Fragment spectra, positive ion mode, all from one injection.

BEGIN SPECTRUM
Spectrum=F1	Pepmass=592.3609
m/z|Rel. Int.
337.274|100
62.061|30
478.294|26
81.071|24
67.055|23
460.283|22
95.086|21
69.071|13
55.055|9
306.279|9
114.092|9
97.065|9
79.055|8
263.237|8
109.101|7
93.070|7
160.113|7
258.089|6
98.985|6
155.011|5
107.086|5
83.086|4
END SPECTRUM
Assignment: Fragments with one fitting formula: 160.113 C11H14N+, 114.092 C6H12NO+, 109.101 C8H13+, 97.065 C6H9O+, 95.086 C7H11+, 93.070 C7H9+, 81.071 C6H9+, 79.055 C6H7+, 69.071 C5H9+. Energy setting: 27.5.

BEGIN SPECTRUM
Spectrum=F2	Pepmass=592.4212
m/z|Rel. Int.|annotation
93.070|100|C7H9+
79.055|99|C6H7+
91.055|95|C7H7+
105.070|77|C8H9+
67.055|77|C5H7+
81.071|72|C6H9+
539.374|62|C34H51O5+ (loss of 2 H2O + NH3)
259.206|60|C18H27O+
147.117|55|C11H15+
95.086|55|C7H11+
119.086|52|C9H11+
333.243|50|C21H33O3+
281.176|50|C16H25O4+
107.086|46|C8H11+
133.102|42|C10H13+
161.133|35|C12H17+
171.117|32|C13H15+
55.055|30|C4H7+
241.194|25|
145.101|24|C11H13+
129.070|20|C10H9+
207.138|19|C13H19O2+
END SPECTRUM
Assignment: Best ion formula, uncertain: C34H58NO7+. Energy setting: 27.5.

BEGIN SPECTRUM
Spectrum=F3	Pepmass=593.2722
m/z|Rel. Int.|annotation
333.242|100|
241.195|18|C18H25+
93.070|17|C7H9+
81.071|13|C6H9+
91.055|13|C7H7+
67.055|12|C5H7+
119.086|12|C9H11+
79.055|12|C6H7+
105.070|12|C8H9+
95.086|11|C7H11+
107.086|10|C8H11+
133.101|10|C10H13+
259.206|9|C18H27O+
147.117|8|C11H15+
98.985|8|H4O4P+
57.034|8|C3H5O+
135.117|8|C10H15+
121.101|7|C9H13+
161.133|7|C12H17+
131.086|7|C10H11+
217.195|6|C16H25+
145.101|6|C11H13+
END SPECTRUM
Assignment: Ion formula C27H46O12P+; adduct and structure open. Class: Glycerophospholipids. (p = 1.00). Energy setting: 27.5.

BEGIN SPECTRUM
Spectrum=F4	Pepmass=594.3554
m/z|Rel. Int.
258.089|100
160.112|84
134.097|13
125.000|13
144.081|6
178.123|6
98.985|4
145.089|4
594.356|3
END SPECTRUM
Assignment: Fragments with one fitting formula: 160.112 C11H14N+, 144.081 C10H10N+, 134.097 C9H12N+. Energy setting: 27.5.

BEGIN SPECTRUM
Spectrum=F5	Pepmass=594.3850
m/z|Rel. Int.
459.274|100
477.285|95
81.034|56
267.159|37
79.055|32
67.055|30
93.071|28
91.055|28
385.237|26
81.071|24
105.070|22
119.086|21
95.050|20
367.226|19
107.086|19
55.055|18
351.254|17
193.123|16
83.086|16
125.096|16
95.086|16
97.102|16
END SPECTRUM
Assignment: Fragments with one fitting formula: 125.096 C8H13O+, 119.086 C9H11+, 107.086 C8H11+, 105.070 C8H9+, 97.102 C7H13+, 95.086 C7H11+, 95.050 C6H7O+, 93.071 C7H9+, 91.055 C7H7+, 83.086 C6H11+, 81.071 C6H9+, 81.034 C5H5O+, 79.055 C6H7+. Energy setting: 27.5.

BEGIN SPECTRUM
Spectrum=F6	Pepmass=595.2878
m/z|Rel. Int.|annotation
335.258|100|C21H35O3+
67.055|30|C5H7+
81.071|27|C6H9+
95.086|23|C7H11+
93.071|19|C7H9+
79.055|18|C6H7+
98.985|15|H4O4P+
107.086|11|C8H11+
109.102|8|C8H13+
121.101|8|C9H13+
91.055|8|C7H7+
55.055|8|C4H7+
69.071|7|C5H9+
57.034|7|C3H5O+
105.071|5|C8H9+
135.117|5|C10H15+
81.034|5|C5H5O+
119.086|5|C9H11+
261.222|4|C18H29O+
155.010|4|
109.029|3|
131.086|3|
END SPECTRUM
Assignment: Tentatively the lipid LPI 18:3 (C27H47O12P, [M+H]+). (p = 0.64). Energy setting: 27.5.

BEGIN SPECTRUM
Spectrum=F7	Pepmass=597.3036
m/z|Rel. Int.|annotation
337.274|100|C21H37O3+
81.071|37|C6H9+
98.985|35|H4O4P+
67.055|34|C5H7+
95.086|27|C7H11+
155.010|22|C3H8O5P+
69.071|14|C5H9+
93.071|13|C7H9+
55.055|13|C4H7+
263.237|11|C18H31O+
79.055|10|C6H7+
109.102|9|C8H13+
91.055|7|C7H7+
83.086|7|C6H11+
119.086|7|C9H11+
121.102|7|C9H13+
107.086|7|C8H11+
317.063|6|C9H18O10P+
105.070|6|C8H9+
81.034|6|C5H5O+
57.034|5|C3H5O+
133.101|5|C10H13+
END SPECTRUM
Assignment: Tentatively the lipid LPI 18:2 (C27H49O12P, [M+H]+). (p = 0.59). Energy setting: 27.5.

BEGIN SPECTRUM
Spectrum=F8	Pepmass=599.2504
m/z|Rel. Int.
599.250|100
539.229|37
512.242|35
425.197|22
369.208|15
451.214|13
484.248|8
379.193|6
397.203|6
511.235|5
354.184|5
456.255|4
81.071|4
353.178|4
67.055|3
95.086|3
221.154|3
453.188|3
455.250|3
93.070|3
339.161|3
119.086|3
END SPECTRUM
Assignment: Fragments with one fitting formula: 119.086 C9H11+, 95.086 C7H11+, 93.070 C7H9+. Formula candidates: C27H44NaO11S+ (90% of fragment height). Energy setting: 27.5.

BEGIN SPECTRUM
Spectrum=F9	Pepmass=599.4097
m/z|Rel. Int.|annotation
599.411|100|C40H55O4+ (precursor)
167.107|94|C10H15O2+
121.102|58|C9H13+
93.071|44|C7H9+
105.070|44|C8H9+
119.086|37|C9H11+
145.101|35|C11H13+
233.154|29|C15H21O2+
221.155|28|C14H21O2+
107.086|28|C8H11+
133.101|28|C10H13+
157.101|27|C12H13+
95.086|25|C7H11+
91.055|25|C7H7+
81.071|24|C6H9+
581.400|22|C40H53O3+ (loss of H2O)
131.086|21|C10H11+
123.081|19|C8H11O+
79.055|17|C6H7+
67.055|17|C5H7+
143.086|17|C11H11+
171.117|17|C13H15+
END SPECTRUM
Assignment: Best ion formula, uncertain: C40H55O4+. (p = 0.76). Energy setting: 27.5.

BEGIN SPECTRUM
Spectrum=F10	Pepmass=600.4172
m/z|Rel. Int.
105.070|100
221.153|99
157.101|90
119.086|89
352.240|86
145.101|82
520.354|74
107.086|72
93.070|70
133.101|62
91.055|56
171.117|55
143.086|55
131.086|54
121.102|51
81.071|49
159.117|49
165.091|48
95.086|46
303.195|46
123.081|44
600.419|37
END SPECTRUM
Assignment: Fragments with one fitting formula: 157.101 C12H13+, 145.101 C11H13+, 143.086 C11H11+, 133.101 C10H13+, 131.086 C10H11+, 123.081 C8H11O+, 121.102 C9H13+, 119.086 C9H11+, 107.086 C8H11+, 105.070 C8H9+, 95.086 C7H11+, 93.070 C7H9+, 91.055 C7H7+, 81.071 C6H9+. Energy setting: 27.5.

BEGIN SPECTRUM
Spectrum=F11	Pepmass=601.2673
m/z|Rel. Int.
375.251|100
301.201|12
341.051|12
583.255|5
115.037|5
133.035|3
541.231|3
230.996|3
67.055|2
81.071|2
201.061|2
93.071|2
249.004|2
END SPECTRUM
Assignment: Unassigned. Energy setting: 27.5.

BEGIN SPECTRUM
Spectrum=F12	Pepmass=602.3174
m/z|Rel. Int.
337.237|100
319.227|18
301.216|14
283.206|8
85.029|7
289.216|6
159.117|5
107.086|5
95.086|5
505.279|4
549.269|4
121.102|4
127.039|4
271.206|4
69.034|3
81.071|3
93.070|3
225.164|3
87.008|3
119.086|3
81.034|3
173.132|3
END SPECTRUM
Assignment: Ion C29H48NO12+, likely [M+NH4]+ of C29H44O12; structure open. Energy setting: 27.5.

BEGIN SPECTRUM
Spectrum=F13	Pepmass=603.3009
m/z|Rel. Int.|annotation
319.227|100|C20H31O3+
119.086|54|C9H11+
307.227|50|
85.029|50|C4H5O2+
145.101|48|C11H13+
105.070|48|C8H9+
95.086|47|C7H11+
107.086|43|C8H11+
81.071|39|C6H9+
337.237|39|
301.217|36|C20H29O2+
93.071|35|C7H9+
121.101|34|C9H13+
187.148|33|C14H19+
159.117|33|C12H15+
355.248|33|
157.086|32|C8H13O3+
127.039|32|C6H7O3+
133.101|29|C10H13+
173.133|29|C13H17+
271.206|28|C19H27O+
97.029|28|C5H5O2+
END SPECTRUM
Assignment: Best ion formula, uncertain: C29H47O13+. (p = 0.79). Energy setting: 27.5.

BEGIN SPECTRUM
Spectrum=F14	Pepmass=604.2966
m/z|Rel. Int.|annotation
253.144|100|C14H21O4+
235.133|60|C14H19O3+
217.122|50|C14H17O2+
121.065|41|C8H9O+
147.117|32|C11H15+
397.186|29|C20H29O8+
81.071|27|C6H9+
93.071|27|C7H9+
193.123|26|C12H17O2+
95.086|24|C7H11+
127.039|24|C6H7O3+
175.112|24|C12H15O+
97.065|21|C6H9O+
109.029|19|C6H5O2+
105.070|19|C8H9+
211.133|19|C12H19O3+
271.154|19|C14H23O5+
199.112|19|C14H15O+
189.128|19|C13H17O+
109.065|18|C7H9O+
83.050|17|C5H7O+
379.176|16|C20H27O7+
END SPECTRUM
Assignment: Best ion formula, uncertain: C28H46NO13+. (p = 0.81). Energy setting: 27.5.

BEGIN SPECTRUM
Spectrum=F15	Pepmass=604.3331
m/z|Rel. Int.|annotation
321.242|100|
85.029|40|C4H5O2+
303.232|33|
285.221|28|C20H29O+
127.039|27|C6H7O3+
119.086|19|C9H11+
97.029|18|C5H5O2+
121.101|17|C9H13+
95.086|16|C7H11+
163.148|16|C12H19+
87.008|16|C3H3O3+
109.029|15|C6H5O2+
81.034|15|C5H5O+
105.019|15|C3H5O4+
217.195|14|C16H25+
157.086|13|C8H13O3+
109.102|13|C8H13+
69.034|12|C4H5O+
107.086|12|C8H11+
133.101|11|C10H13+
145.050|11|C6H9O4+
201.164|11|C15H21+
END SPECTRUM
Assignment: Ion C29H50NO12+, likely [M+NH4]+ of C29H46O12; structure open. (p = 0.95). Energy setting: 27.5.

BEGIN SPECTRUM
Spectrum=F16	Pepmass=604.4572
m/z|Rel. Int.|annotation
291.196|100|C18H27O3+
107.050|42|C7H7O+
149.096|29|C10H13O+
69.071|23|C5H9+
93.071|20|C7H9+
79.055|19|C6H7+
95.086|19|C7H11+
67.055|17|C5H7+
81.071|17|C6H9+
107.086|15|C8H11+
81.034|14|C5H5O+
273.185|14|C18H25O2+
91.055|13|C7H7+
121.102|12|C9H13+
119.086|11|C9H11+
83.050|10|C5H7O+
105.070|9|C8H9+
133.102|8|C10H13+
131.086|8|C10H11+
55.055|8|C4H7+
111.045|8|C6H7O2+
95.050|7|C6H7O+
END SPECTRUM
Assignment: Ion C36H62NO6+, likely [M+NH4]+ of C36H58O6; structure open. (p = 0.89). Energy setting: 27.5.

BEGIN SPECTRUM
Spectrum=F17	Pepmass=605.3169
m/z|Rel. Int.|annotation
175.148|100|C13H19+
303.232|60|
285.221|60|
85.029|55|C4H5O2+
145.101|49|C11H13+
291.232|47|
119.086|46|C9H11+
95.086|46|C7H11+
193.159|45|C13H21O+
105.070|43|C8H9+
273.221|40|
255.211|39|C19H27+
127.039|39|C6H7O3+
133.101|38|C10H13+
81.071|37|C6H9+
147.117|33|C11H15+
267.211|32|C20H27+
321.243|31|C20H33O3+
107.086|30|C8H11+
121.101|29|C9H13+
159.117|28|C12H15+
93.070|27|C7H9+
END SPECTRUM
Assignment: Best ion formula, uncertain: C29H49O13+. (p = 0.57). Energy setting: 27.5.

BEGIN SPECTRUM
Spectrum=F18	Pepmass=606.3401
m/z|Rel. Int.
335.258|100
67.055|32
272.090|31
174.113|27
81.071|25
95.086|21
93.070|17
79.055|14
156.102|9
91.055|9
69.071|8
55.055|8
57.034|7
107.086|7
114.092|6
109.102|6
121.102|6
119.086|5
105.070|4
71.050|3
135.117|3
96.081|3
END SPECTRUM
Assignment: Fragments with one fitting formula: 174.113 C8H16NO3+, 156.102 C8H14NO2+, 121.102 C9H13+, 114.092 C6H12NO+, 109.102 C8H13+, 107.086 C8H11+, 95.086 C7H11+, 93.070 C7H9+, 91.055 C7H7+, 81.071 C6H9+, 79.055 C6H7+. Energy setting: 27.5.

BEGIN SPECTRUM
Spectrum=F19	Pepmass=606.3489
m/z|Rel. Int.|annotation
305.248|100|
85.029|62|C4H5O2+
287.237|54|C20H31O+
127.039|44|C6H7O3+
269.227|43|C20H29+
189.164|32|C14H21+
107.086|28|C8H11+
95.086|28|C7H11+
121.101|28|C9H13+
97.029|27|C5H5O2+
87.008|27|C3H3O3+
105.019|26|C3H5O4+
207.175|26|C14H23O+
119.086|24|C9H11+
109.102|23|C8H13+
133.101|23|C10H13+
147.117|21|C11H15+
81.034|21|C5H5O+
109.029|20|C6H5O2+
81.071|20|C6H9+
145.050|19|C6H9O4+
163.148|19|C12H19+
END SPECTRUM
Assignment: Ion C29H52NO12+, likely [M+NH4]+ of C29H48O12; structure open. Class: Prenol lipids. (p = 1.00). Energy setting: 27.5.

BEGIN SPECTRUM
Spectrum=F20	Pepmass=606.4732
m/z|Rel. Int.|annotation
293.211|100|
151.112|64|C10H15O+
71.086|28|C5H11+
99.081|25|C6H11O+
195.138|24|C12H19O2+
81.071|22|C6H9+
67.055|22|C5H7+
95.086|22|C7H11+
95.050|17|C6H7O+
93.071|16|C7H9+
79.055|14|C6H7+
81.034|13|C5H5O+
83.050|12|C5H7O+
91.055|12|C7H7+
155.107|12|C9H15O2+
275.201|10|C18H27O2+
55.055|10|C4H7+
109.102|9|C8H13+
105.070|8|C8H9+
107.086|8|C8H11+
177.128|8|C12H17O+
137.096|7|C9H13O+
END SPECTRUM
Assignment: Ion C36H64NO6+, likely [M+NH4]+ of C36H60O6; structure open. (p = 0.84). Energy setting: 27.5.

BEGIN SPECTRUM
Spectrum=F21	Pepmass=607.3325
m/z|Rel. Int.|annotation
305.248|100|C20H33O2+
81.071|75|C6H9+
95.086|63|C7H11+
149.133|62|C11H17+
93.071|49|C7H9+
109.102|45|C8H13+
107.086|44|C8H11+
121.102|39|C9H13+
323.258|35|C20H35O3+
85.029|28|C4H5O2+
67.055|27|C5H7+
123.117|27|C9H15+
69.071|27|C5H9+
135.117|26|C10H15+
119.086|26|C9H11+
105.070|24|C8H9+
133.102|23|C10H13+
127.039|20|C6H7O3+
55.055|20|C4H7+
79.055|19|C6H7+
147.117|19|C11H15+
293.248|17|C19H33O2+
END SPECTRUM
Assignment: Best ion formula, uncertain: C29H51O13+. (p = 0.59). Energy setting: 27.5.

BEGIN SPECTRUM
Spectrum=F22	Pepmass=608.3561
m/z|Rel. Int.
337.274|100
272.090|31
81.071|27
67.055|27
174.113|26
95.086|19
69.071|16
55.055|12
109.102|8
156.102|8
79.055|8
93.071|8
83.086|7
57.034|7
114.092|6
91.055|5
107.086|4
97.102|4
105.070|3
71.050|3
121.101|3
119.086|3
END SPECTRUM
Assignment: Formula candidates: C29H55NO10P+ (76% of fragment height). The first would be C29H54NO10P as [M+H]+. If C29H55NO10P+: fragment formulas: 337.274 C21H37O3+, 272.090 C8H19NO7P+, 174.113 C8H16NO3+, 156.102 C8H14NO2+, 114.092 C6H12NO+, 109.102 C8H13+, 107.086 C8H11+, 95.086 C7H11+, 93.071 C7H9+, 91.055 C7H7+, 83.086 C6H11+, 81.071 C6H9+, 79.055 C6H7+, 69.071 C5H9+, 67.055 C5H7+, 57.034 C3H5O+, 55.055 C4H7+. Energy setting: 27.5.

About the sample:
Organism listed for the study: Canna indica
MS platform: Q Exactive
Project: Reference metabolome of Canna indica, several tissues, redundant spectra removed
